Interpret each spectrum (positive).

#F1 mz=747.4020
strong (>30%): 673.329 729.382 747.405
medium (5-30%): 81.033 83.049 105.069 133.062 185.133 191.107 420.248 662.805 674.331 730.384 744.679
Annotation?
No formula scored well. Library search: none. Retention time: 610 s.

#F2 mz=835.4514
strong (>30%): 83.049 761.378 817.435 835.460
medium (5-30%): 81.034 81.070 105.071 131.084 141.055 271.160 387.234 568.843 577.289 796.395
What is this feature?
No formula scored well. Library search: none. Retention time: 636 s.

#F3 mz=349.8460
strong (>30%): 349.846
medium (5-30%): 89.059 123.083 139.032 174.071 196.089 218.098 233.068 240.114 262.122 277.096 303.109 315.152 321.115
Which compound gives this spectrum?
No formula scored well. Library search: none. Retention time: 666 s.

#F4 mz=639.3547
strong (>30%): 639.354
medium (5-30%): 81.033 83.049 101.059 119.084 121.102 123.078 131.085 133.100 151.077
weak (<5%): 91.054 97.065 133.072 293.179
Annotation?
No formula scored well. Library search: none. Retention time: 677 s.

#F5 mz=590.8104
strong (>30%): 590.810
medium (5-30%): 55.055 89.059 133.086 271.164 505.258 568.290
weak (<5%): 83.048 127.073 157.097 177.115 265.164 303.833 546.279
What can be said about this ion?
No formula scored well. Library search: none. Retention time: 689 s.

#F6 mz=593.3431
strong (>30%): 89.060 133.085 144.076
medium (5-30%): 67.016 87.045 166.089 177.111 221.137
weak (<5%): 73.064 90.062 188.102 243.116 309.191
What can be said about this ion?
No formula scored well. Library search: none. Retention time: 690 s.

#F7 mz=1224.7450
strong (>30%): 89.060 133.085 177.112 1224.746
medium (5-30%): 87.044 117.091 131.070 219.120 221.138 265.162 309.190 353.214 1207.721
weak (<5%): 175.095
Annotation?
C54H114NO28+; most likely C54H110O28 as [M+NH4]+. No structure assigned. Retention time: 697 s.
Structure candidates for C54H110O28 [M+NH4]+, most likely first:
  heptacosaethylene glycol, OCCOCCOCCOCCOCCOCCOCCOCCOCCOCCOCCOCCOCCOCCOCCOCCOCCOCCOCCOCCOCCOCCOCCOCCOCCOCCOCCO (0.30)
  none of these (0.70)

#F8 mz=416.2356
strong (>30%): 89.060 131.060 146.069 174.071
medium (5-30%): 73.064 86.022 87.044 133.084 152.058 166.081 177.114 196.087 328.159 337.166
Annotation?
No formula scored well. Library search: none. Retention time: 700 s.

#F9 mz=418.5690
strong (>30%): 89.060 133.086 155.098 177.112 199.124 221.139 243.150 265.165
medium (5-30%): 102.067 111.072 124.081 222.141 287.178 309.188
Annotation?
No formula scored well. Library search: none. Retention time: 702 s.

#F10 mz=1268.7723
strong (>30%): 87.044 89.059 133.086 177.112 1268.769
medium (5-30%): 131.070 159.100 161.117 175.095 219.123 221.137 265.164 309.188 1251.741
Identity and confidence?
Mass differences fit NH3 to 1251.741. C56H118NO29+; most likely C56H114O29 as [M+NH4]+. No structure assigned. Retention time: 703 s.
Structure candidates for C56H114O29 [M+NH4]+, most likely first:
  OCCOCCOCCOCCOCCOCCOCCOCCOCCOCCOCCOCCOCCOCCOCCOCCOCCOCCOCCOCCOCCOCCOCCOCCOCCOCCOCCOCCO (0.51)
  none of these (0.49)

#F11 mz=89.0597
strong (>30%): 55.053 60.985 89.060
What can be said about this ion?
Ion formula probably C4H9O2+. May be an in-source fragment. Retention time: 705 s.

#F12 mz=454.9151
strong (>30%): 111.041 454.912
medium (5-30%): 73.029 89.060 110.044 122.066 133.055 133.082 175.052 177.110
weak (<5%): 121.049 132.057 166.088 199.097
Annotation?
No formula scored well. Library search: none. Retention time: 710 s.

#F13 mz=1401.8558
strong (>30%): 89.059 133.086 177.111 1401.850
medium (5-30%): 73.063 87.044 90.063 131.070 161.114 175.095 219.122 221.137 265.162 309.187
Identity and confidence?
No formula scored well. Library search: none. Retention time: 719 s.

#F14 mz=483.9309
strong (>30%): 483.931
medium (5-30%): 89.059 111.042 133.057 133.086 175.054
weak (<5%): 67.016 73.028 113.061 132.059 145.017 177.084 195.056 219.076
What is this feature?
No formula scored well. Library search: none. Retention time: 720 s.

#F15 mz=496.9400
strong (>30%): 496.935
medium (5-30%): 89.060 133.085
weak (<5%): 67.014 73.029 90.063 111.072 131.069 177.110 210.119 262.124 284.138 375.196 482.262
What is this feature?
No formula scored well. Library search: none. Retention time: 725 s.

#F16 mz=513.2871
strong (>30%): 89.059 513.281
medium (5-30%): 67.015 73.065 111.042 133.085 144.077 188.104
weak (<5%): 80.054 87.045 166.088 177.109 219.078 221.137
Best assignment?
No formula scored well. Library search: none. Retention time: 730 s.

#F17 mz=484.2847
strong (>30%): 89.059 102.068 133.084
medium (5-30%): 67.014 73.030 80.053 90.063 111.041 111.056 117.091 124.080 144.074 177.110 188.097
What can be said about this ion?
No formula scored well. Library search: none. Retention time: 732 s.

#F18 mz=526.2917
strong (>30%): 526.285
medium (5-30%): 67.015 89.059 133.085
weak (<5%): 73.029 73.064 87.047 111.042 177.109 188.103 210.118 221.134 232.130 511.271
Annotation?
No formula scored well. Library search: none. Retention time: 733 s.

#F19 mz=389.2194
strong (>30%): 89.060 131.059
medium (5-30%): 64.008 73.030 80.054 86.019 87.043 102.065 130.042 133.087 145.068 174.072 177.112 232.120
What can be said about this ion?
No formula scored well. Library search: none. Retention time: 733 s.

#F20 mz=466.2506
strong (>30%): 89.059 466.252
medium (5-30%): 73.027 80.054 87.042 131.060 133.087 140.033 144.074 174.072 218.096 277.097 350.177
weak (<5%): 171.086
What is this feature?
No formula scored well. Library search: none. Retention time: 757 s.

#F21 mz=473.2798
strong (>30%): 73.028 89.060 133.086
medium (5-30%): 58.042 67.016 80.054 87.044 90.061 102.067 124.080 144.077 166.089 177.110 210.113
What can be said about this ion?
No formula scored well. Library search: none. Retention time: 761 s.

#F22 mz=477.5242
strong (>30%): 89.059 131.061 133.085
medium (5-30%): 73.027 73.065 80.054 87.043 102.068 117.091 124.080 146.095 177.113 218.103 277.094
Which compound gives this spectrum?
No formula scored well. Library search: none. Retention time: 762 s.

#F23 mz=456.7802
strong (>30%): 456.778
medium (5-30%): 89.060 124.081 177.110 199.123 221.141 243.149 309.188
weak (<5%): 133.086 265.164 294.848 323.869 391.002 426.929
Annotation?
No formula scored well. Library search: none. Retention time: 766 s.

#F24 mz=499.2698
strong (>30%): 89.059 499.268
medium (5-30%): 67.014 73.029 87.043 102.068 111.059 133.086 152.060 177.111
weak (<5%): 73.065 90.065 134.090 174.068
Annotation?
No formula scored well. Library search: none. Retention time: 767 s.

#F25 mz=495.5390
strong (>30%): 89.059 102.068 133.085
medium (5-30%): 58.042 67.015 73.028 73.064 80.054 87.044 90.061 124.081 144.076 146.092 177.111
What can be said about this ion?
No formula scored well. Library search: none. Retention time: 767 s.

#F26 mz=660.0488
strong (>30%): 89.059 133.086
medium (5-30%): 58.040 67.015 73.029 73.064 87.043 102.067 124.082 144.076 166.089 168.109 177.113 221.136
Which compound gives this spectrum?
No formula scored well. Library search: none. Retention time: 771 s.

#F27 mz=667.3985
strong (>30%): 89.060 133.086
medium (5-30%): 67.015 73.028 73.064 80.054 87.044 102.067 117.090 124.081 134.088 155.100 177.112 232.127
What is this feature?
No formula scored well. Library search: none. Retention time: 771 s.

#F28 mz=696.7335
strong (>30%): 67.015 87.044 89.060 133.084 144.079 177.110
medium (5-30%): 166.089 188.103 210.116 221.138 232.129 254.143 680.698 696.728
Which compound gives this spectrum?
No formula scored well. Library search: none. Retention time: 774 s.

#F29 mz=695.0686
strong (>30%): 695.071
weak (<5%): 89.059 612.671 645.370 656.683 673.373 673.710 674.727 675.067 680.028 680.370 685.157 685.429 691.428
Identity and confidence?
No formula scored well. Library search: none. Retention time: 775 s.

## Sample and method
Organism: Mus musculus
Instrument: 6545 Q-TOF LC/MS
Material: bronchoalveolar lavage fluid
Extract: chloroform-methanol-water (1:3:1)
Health: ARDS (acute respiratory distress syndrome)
Treatment: IL-4 engineered extracellular vesicles
Latitude and longitude as deposited: 40.00 N, 83.02 W
Data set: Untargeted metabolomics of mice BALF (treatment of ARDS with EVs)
Tags: BALF, Mouse, ARDS, Lung inflammation, Extracellular vesicles
MassIVE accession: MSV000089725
